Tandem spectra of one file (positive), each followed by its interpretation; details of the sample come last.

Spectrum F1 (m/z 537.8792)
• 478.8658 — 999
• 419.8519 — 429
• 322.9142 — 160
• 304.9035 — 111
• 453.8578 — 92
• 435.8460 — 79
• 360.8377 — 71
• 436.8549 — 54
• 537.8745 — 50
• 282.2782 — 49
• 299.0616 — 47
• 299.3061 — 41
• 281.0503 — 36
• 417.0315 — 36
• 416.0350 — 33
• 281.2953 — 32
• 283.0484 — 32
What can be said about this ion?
Reads as inorganic or metal-containing ion. tR 5313 s.

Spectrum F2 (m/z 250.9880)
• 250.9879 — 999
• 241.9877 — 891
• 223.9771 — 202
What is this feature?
Reads as inorganic or metal-containing ion. A better scan would help confirm this. tR 5318 s.

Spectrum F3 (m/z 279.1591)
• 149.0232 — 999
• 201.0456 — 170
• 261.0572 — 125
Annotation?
Likely formula C16H22O4 ([M+H]+, ion C16H23O4+). Class: Benzene and substituted derivatives. tR 5343 s.
Chance of each structure for C16H22O4 [M+H]+: Dibutyl phthalate, CCCCOC(=O)c1ccccc1C(=O)OCCCC 30% | Diisobutyl phthalate, CC(C)COC(=O)c1ccccc1C(=O)OCC(C)C 7% | Octyl hydrogen phthalate, CCCCCCCCOC(=O)c1ccccc1C(=O)O 7% | 2-Methyl butyl propyl phthalate, CCCOC(=O)c1ccccc1C(=O)OCC(C)CC 3% | something else 53%

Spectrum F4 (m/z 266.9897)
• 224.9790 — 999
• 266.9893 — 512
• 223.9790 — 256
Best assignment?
Reads as inorganic or metal-containing ion. tR 5359 s.

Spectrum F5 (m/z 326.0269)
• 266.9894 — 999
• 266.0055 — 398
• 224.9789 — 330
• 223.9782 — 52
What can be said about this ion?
Neutral losses: C2H4O2 to 266.0055. Candidate ion formulas, none certain: C12H12N3O4S2+ (92% of fragment height). If right, neutral C12H11N3O4S2, [M+H]+. Assuming C12H12N3O4S2+: fragments: 266.9894 C10H7N2O3S2+, 266.0055 C10H8N3O2S2+, 224.9789 C8H5N2O2S2+, 223.9782 C4H6N3O4S2+. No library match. tR 5361 s.

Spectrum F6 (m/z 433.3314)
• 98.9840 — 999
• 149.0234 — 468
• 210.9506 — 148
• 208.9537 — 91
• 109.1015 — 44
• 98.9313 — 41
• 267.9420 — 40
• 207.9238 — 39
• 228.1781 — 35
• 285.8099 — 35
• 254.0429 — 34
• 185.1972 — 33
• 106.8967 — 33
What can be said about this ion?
Main product ions: 149.0234 C8H5O3+, 109.1015 C8H13+. Tentative composition C27H45O4+. Some main peaks are unassigned, so the spectrum may be mixed. tR 5365 s.

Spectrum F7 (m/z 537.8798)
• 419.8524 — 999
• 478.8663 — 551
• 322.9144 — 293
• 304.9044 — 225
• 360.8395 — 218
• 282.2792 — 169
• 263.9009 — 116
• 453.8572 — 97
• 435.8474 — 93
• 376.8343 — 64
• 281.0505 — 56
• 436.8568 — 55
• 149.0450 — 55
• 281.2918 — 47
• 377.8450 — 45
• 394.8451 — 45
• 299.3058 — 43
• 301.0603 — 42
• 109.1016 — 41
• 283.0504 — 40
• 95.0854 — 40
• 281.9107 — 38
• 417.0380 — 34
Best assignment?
Reads as inorganic or metal-containing ion. tR 5374 s.

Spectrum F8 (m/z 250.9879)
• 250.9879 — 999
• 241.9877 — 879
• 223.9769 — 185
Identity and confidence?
Reads as inorganic or metal-containing ion. tR 5380 s.

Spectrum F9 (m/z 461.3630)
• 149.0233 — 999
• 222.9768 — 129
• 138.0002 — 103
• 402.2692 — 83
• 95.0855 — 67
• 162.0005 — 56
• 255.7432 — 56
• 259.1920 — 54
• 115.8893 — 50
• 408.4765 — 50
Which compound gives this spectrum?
Fragment formulas: 149.0233 C8H5O3+, 95.0855 C7H11+. Likely formula C29H48O4 ([M+H]+, ion C29H49O4+). Class: Benzene and substituted derivatives. tR 5392 s.
Chance of each structure for C29H48O4 [M+H]+: 1-O-decyl 2-O-undecyl benzene-1,2-dicarboxylate, CCCCCCCCCCCOC(=O)c1ccccc1C(=O)OCCCCCCCCCC 15% | 2-henicosoxycarbonylbenzoic acid, CCCCCCCCCCCCCCCCCCCCCOC(=O)c1ccccc1C(=O)O 5% | 1-O-octyl 2-O-tridecyl benzene-1,2-dicarboxylate, CCCCCCCCCCCCCOC(=O)c1ccccc1C(=O)OCCCCCCCC 4% | something else 76%

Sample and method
Organism or sample type: Homo sapiens
Acquired on: LTQ Orbitrap Velos
Preparation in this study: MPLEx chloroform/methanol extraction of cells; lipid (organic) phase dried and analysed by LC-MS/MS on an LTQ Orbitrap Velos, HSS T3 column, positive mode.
Study design: Primary human lung fibroblasts were infected with recombinant MERS coronavirus (icMERS-CoV) or mock-infected, and cells were collected over a 0 to 48 h time course for lipidomics. The design compares infected with time-matched mock cells, with five replicates per condition.
Material: primary lung fibroblasts
Treatment: mock infection (no virus)
Time: 0 h
Method: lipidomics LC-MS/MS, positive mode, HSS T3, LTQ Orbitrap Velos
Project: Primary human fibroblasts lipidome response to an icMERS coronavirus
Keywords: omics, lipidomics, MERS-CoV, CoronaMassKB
